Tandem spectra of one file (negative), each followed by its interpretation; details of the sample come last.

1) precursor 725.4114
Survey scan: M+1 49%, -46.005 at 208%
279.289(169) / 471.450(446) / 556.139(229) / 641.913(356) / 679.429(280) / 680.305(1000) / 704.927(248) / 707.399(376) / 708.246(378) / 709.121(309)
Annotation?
Ion formula probably C38H61O13-. Much of the strong signal is not assigned to this ion. tR 96.3 min. CE 35.

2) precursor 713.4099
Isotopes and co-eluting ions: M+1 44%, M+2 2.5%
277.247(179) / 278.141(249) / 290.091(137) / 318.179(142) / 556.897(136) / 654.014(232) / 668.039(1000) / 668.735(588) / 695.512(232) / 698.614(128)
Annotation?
Ion formula probably C37H61O13-. A better scan would help confirm this. Much of the strong signal is not assigned to this ion. tR 95.9 min. CE 35.

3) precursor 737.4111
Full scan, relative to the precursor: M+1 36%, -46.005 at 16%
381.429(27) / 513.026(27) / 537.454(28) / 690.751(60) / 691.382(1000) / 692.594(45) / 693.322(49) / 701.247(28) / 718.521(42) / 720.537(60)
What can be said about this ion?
Ion formula probably C39H61O13-. This ion alone may not settle the call. Much of the strong signal is not assigned to this ion. tR 96.4 min. CE 35.

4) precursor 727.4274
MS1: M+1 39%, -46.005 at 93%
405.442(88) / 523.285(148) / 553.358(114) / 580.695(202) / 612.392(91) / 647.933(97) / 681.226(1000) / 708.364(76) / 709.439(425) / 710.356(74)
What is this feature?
Ion formula probably C38H63O13-. This ion alone may not settle the call. Much of the strong signal is not assigned to this ion. tR 98.8 min. CE 35.

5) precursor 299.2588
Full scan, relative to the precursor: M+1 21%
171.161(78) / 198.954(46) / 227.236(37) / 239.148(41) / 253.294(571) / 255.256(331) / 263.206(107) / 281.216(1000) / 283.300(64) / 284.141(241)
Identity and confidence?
Ion formula probably C18H35O3-. Much of the strong signal is not assigned to this ion. tR 98.4 min. CE 35.

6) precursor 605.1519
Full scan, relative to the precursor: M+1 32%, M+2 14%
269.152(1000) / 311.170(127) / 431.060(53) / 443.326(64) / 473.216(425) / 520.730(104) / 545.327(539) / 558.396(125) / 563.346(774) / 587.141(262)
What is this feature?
Ion formula probably C28H29O15-. A better scan would help confirm this. Much of the strong signal is not assigned to this ion. tR 97.4 min. CE 35.

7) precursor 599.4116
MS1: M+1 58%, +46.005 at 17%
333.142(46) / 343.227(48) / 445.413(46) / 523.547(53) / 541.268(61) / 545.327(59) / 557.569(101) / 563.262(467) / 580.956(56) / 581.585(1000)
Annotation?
Ion formula probably C40H55O4-. A better scan would help confirm this. Much of the strong signal is not assigned to this ion. tR 98.2 min. CE 35.

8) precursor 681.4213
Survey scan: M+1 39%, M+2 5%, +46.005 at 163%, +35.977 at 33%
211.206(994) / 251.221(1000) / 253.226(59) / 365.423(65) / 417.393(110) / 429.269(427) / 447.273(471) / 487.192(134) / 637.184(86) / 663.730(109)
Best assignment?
Ion formula probably C37H61O11-. A better scan would help confirm this. tR 98.9 min. CE 35.

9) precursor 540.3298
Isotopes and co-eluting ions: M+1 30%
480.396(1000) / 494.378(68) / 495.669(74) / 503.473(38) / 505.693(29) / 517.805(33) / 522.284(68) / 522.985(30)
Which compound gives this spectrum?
Ion formula probably C25H51NO9P-. Much of the strong signal is not assigned to this ion. tR 96.2 min. CE 35.

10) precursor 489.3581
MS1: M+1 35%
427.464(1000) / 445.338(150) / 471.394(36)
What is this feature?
Ion formula probably C30H49O5-. Much of the strong signal is not assigned to this ion. tR 96.5 min. CE 35.

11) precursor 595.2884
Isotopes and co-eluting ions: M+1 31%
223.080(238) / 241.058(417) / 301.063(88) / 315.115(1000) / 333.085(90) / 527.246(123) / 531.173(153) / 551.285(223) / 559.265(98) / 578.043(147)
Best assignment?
Ion formula probably C27H48O12P-. A better scan would help confirm this. tR 98.1 min. CE 35.

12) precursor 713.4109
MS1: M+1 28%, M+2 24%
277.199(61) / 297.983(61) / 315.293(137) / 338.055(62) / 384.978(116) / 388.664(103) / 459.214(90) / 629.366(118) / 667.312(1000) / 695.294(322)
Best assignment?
Ion formula probably C37H61O13-. A better scan would help confirm this. Much of the strong signal is not assigned to this ion. tR 96.4 min. CE 35.

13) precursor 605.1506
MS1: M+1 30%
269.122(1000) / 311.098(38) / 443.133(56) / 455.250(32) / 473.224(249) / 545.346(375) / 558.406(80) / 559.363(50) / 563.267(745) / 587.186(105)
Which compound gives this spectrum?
Ion formula probably C28H29O15-. A better scan would help confirm this. Much of the strong signal is not assigned to this ion. tR 97.9 min. CE 35.

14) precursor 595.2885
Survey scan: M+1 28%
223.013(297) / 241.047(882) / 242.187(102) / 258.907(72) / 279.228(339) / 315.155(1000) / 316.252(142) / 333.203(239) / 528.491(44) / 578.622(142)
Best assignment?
No confident formula. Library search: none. tR 96.8 min. CE 35.

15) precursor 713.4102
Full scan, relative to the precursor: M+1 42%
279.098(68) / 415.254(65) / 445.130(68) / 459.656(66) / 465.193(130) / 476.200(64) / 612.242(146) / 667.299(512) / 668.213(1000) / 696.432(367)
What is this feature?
Ion formula probably C37H61O13-. A better scan would help confirm this. Much of the strong signal is not assigned to this ion. tR 95.9 min. CE 35.

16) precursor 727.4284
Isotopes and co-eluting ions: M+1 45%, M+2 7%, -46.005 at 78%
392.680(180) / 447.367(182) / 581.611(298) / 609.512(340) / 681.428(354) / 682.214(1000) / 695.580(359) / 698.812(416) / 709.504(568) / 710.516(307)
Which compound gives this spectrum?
Ion formula probably C38H63O13-. This ion alone may not settle the call. Much of the strong signal is not assigned to this ion. tR 98.8 min. CE 35.

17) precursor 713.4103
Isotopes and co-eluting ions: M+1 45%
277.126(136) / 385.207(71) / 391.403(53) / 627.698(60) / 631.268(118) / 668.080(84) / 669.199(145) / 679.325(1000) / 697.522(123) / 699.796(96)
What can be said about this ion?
Ion formula probably C37H61O13-. A better scan would help confirm this. Much of the strong signal is not assigned to this ion. tR 96.0 min. CE 35.

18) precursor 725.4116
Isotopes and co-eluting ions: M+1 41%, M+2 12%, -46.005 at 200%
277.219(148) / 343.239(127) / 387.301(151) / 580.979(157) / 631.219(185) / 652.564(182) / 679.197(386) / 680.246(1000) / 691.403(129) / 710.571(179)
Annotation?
Ion formula probably C38H61O13-. Much of the strong signal is not assigned to this ion. tR 96.3 min. CE 35.

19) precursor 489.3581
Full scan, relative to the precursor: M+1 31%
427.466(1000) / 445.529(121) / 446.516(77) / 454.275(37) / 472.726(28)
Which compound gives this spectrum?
Ion formula probably C30H49O5-. Much of the strong signal is not assigned to this ion. tR 96.7 min. CE 35.

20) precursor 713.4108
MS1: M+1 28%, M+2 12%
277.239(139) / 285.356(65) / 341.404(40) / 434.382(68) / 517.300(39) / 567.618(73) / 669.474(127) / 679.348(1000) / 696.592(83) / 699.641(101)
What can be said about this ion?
Ion formula probably C37H61O13-. A better scan would help confirm this. Much of the strong signal is not assigned to this ion. tR 96.0 min. CE 35.

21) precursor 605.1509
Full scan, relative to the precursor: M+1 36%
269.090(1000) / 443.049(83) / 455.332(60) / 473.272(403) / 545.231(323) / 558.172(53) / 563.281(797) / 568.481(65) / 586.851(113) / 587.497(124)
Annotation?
Ion formula probably C28H29O15-. A better scan would help confirm this. Much of the strong signal is not assigned to this ion. tR 96.8 min. CE 35.

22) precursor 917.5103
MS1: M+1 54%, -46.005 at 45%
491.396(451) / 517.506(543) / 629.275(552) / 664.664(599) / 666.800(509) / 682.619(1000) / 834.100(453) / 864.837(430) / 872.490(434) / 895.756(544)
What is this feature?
Ion formula probably C46H77O18-. A better scan would help confirm this. Much of the strong signal is not assigned to this ion. tR 96.1 min. CE 35.

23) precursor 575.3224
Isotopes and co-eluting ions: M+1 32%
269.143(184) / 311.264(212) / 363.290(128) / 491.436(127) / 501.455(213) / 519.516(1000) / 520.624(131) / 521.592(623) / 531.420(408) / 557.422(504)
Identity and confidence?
Ion formula probably C32H47O9-. Much of the strong signal is not assigned to this ion. tR 99.1 min. CE 35.

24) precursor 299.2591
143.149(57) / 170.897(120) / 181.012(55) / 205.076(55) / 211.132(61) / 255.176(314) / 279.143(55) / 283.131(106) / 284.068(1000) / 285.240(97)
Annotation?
Ion formula probably C18H35O3-. Much of the strong signal is not assigned to this ion. tR 97.8 min. CE 35.

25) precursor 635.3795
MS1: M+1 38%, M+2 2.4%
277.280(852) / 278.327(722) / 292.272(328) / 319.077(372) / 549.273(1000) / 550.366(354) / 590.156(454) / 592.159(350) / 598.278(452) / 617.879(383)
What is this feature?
Ion formula probably C35H55O10-. Much of the strong signal is not assigned to this ion. tR 100.2 min. CE 35.

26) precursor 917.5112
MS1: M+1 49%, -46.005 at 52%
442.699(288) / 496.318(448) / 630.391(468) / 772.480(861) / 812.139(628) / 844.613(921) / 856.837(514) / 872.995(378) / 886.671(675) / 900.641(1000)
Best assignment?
Ion formula probably C46H77O18-. Much of the strong signal is not assigned to this ion. tR 95.9 min. CE 35.

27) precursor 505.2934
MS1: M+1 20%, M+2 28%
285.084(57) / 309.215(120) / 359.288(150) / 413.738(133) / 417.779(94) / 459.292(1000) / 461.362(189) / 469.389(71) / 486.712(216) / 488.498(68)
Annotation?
Candidate ion formulas, none certain: C32H41O5- (score 0.13, explains 24%). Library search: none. tR 98.8 min. CE 35.

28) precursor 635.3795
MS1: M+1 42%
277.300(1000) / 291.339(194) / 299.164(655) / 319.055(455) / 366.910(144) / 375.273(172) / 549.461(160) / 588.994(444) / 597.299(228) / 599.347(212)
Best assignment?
Ion formula probably C35H55O10-. Much of the strong signal is not assigned to this ion. tR 100.0 min. CE 35.

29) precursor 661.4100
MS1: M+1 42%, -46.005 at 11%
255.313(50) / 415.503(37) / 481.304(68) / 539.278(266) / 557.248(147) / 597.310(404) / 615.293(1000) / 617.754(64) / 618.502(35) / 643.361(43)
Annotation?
Ion formula probably C41H57O7-. A better scan would help confirm this. Much of the strong signal is not assigned to this ion. tR 99.0 min. CE 35.

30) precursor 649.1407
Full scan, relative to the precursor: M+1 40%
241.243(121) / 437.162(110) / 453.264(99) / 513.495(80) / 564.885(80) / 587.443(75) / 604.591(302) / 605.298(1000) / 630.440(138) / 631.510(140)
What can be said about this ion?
Ion formula probably C29H29O17-. Much of the strong signal is not assigned to this ion. tR 99.7 min. CE 35.

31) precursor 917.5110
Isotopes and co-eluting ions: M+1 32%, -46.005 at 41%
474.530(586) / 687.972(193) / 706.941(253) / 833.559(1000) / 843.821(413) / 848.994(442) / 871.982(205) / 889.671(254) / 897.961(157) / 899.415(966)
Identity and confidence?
Ion formula probably C46H77O18-. A better scan would help confirm this. Much of the strong signal is not assigned to this ion. tR 96.4 min. CE 35.

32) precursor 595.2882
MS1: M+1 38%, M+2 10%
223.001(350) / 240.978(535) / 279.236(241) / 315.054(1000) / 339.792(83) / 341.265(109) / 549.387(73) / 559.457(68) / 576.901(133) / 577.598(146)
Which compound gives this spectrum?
Ion formula probably C27H48O12P-. tR 98.0 min. CE 35.

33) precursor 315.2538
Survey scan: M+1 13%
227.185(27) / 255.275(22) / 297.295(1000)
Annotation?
Ion formula probably C18H35O4-. Much of the strong signal is not assigned to this ion. tR 100.2 min. CE 35.

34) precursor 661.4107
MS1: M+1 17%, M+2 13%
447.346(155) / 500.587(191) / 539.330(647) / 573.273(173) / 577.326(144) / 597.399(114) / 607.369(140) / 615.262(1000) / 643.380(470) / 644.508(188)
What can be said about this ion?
Ion formula probably C41H57O7-. A better scan would help confirm this. Much of the strong signal is not assigned to this ion. tR 98.5 min. CE 35.

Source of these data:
Listed for the study as a whole: Petroselinum crispum, blank sample
MS platform: LTQ-FT (Thermo Fisher Scientific)
Run details: organism: Petroselinum crispum; treatment: cultivation shelf grown; cultivar: Paramount
Data set: LC-MS analysis of parsley
